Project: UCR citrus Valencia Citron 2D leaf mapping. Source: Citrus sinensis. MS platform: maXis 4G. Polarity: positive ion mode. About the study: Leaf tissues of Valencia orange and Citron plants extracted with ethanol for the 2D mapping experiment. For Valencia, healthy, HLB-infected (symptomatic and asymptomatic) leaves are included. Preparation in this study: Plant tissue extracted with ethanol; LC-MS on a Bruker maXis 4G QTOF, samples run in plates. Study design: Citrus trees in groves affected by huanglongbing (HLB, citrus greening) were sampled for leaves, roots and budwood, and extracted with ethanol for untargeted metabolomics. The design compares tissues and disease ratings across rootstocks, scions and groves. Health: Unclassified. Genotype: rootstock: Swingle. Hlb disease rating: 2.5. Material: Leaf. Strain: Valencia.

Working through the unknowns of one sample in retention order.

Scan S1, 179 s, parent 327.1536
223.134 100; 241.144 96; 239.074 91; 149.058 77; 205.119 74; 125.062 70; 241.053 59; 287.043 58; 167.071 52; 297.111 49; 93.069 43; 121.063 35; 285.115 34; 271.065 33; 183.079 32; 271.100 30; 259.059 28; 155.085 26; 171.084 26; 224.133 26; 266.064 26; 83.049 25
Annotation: By mass alone: 155.085 C12H11+.

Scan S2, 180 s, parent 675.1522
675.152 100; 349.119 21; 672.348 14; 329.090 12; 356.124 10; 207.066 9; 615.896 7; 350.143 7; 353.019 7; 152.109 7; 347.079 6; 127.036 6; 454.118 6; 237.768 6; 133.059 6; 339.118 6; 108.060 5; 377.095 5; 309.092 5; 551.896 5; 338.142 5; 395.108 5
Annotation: Tentative composition C29H32NaO17+.

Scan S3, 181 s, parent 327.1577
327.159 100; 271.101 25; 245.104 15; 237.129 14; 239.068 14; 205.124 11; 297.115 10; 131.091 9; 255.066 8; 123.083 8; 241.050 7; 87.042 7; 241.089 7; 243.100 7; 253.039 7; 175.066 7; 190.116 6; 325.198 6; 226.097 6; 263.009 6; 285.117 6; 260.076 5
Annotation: Tentative composition C20H23O4+. This scan alone may not settle the call.

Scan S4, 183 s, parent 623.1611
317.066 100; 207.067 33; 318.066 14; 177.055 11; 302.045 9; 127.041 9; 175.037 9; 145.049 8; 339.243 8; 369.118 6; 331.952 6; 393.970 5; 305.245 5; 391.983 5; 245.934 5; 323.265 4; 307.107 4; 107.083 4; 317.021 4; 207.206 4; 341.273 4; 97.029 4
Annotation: Ion C28H31O16+, likely [M+H]+ of C28H30O16; structure open. This scan alone may not settle the call. Estimated probability 0.76.
Fragment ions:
  369.118: C17H21O9+
  317.066: C16H13O7+
  177.055: C10H9O3+
  145.049: C6H9O4+

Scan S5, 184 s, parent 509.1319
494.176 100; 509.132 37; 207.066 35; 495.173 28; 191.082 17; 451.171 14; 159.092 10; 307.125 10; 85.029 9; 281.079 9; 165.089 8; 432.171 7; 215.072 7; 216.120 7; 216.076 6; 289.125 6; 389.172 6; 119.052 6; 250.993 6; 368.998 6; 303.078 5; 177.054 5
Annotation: By mass alone: 159.092 C10H11N2+, 85.029 C4H5O2+.

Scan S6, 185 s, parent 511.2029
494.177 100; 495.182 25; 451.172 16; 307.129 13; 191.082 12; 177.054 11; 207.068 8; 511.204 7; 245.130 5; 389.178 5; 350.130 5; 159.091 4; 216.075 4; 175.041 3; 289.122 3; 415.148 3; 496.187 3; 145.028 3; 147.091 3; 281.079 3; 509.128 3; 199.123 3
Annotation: Candidate ion formulas, none certain: C26H31N4O5S+ (score 0.17, explains 84%). Neutral losses: NH3 to 494.177.

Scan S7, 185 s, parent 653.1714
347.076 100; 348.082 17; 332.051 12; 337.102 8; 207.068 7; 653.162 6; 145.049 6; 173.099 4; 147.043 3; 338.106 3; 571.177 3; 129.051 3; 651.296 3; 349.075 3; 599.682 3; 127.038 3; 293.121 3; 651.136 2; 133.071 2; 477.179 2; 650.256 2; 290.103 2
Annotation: [M+H]+ of C29H32O17; a weak lead is COc1cc(-c2oc3c(OC)c(O)cc(O)c3c(=O)c2OC2OC(COC(=O)CC(C)(O)CC(=O)O)C(O)C(O)C2O)ccc1O or something close to it. This scan alone may not settle the call. Estimated probability 0.50.
Structure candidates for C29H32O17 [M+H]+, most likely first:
  COc1cc(-c2oc3cc(O)cc(O)c3c(=O)c2OC2OC(COC(=O)CC(C)(O)CC(=O)O)C(O)C(O)C2O)cc(OC)c1O (in silico), p=12%
  COc1cc(-c2oc3c(OC)c(O)cc(O)c3c(=O)c2OC2OC(COC(=O)CC(C)(O)CC(=O)O)C(O)C(O)C2O)ccc1O, p=10%
  COc1cc(-c2oc3cc(O)c(OC)c(O)c3c(=O)c2OC2OC(COC(=O)CC(C)(O)CC(=O)O)C(O)C(O)C2O)ccc1O (in silico), p=3%
  none of these, p=75%
Fragment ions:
  347.076: C17H15O8+
  145.049: C6H9O4+

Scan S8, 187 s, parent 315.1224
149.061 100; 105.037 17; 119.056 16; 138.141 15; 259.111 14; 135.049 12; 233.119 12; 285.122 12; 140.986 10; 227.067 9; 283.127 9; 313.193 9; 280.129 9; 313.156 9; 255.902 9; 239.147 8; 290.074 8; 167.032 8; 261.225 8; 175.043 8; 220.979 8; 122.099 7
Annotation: Tentative composition C18H19O5+.

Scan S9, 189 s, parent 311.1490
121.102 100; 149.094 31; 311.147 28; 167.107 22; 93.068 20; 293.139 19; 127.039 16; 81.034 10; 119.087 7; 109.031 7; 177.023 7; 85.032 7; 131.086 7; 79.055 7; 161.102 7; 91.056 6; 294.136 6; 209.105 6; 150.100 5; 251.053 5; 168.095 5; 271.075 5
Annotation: Ion C16H23O6+, likely [M+H]+ of C16H22O6; structure open. This scan alone may not settle the call. Estimated probability 0.77.
Fragment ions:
  311.147: precursor
  293.139: C16H21O5+
  167.107: C10H15O2+
  131.086: C10H11+
  127.039: C6H7O3+
  121.102: C9H13+
  81.034: C5H5O+
  79.055: C6H7+

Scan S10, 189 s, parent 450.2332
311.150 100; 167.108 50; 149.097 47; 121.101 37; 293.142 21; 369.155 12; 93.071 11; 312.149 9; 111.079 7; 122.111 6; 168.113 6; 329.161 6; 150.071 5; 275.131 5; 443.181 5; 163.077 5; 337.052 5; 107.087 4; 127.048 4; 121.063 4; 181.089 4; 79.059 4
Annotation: Tentative composition C20H36NO10+. This ion alone may not settle the call.

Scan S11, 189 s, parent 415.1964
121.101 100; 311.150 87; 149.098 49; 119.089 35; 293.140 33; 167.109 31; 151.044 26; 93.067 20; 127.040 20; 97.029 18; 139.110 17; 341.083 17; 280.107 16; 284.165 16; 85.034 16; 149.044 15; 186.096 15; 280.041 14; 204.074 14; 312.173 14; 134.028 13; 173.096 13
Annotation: Tentative composition C20H31O9+.

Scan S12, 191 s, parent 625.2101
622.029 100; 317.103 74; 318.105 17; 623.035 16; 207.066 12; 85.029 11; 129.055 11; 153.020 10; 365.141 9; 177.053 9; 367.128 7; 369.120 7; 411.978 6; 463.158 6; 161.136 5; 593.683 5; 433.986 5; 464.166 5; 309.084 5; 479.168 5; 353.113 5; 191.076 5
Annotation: Ion formula C29H37O15+; adduct and structure open. This scan alone may not settle the call.

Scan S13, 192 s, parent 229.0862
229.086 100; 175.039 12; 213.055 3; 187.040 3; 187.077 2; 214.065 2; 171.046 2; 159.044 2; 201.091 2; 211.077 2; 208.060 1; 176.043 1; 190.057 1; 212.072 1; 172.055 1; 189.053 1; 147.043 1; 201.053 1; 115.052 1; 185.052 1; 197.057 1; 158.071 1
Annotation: Ion C14H13O3+, likely [M+H]+ of C14H12O3; structure open. Likely class: Coumarins and derivatives. This scan alone may not settle the call. Estimated probability 0.80.
Structure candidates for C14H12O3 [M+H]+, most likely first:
  Seselin, CC1(C)C=Cc2c(ccc3ccc(=O)oc23)O1, p=8%
  angenomalin, C=C(C)C1Cc2c(ccc3ccc(=O)oc23)O1, p=7%
  none of these, p=85%
Fragment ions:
  229.086: precursor
  213.055: C13H9O3+
  211.077: C14H11O2+
  201.091: C13H13O2+
  187.040: C11H7O3+
  175.039: C10H7O3+
  159.044: C10H7O2+

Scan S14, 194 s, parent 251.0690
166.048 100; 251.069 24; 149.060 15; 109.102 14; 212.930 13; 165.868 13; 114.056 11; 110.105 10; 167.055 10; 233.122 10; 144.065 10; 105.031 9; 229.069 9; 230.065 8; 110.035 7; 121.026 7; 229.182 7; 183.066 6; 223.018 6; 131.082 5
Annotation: Tentative composition C14H12NaO3+. This ion alone may not settle the call. Some main peaks are unassigned, so the spectrum may be mixed.

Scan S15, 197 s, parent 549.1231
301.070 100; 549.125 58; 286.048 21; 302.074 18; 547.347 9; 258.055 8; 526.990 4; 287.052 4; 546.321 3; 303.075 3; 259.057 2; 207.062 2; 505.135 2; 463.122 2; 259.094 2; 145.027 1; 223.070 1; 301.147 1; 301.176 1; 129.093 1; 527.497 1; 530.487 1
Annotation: Ion formula C25H25O14+; adduct and structure open. This scan alone may not settle the call. Estimated probability 0.93.
Structure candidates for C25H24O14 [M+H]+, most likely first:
  COc1c(OC2OC(COC(=O)CC(=O)O)C(O)C(O)C2O)cc2occ(-c3ccc(O)cc3)c(=O)c2c1O, p=8%
  COc1c(OC2OC(COC(=O)CC(=O)O)C(O)C(O)C2O)cc2oc(-c3ccc(O)cc3)cc(=O)c2c1O, p=7%
  Chrysoeriol 7-O-(6''-malonyl-glucoside), COc1cc(-c2cc(=O)c3c(O)cc(OC4OC(COC(=O)CC(=O)O)C(O)C(O)C4O)cc3o2)ccc1O, p=7%
  none of these, p=78%
Fragment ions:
  549.125: precursor
  301.070: C16H13O6+
  286.048: C15H10O6+•
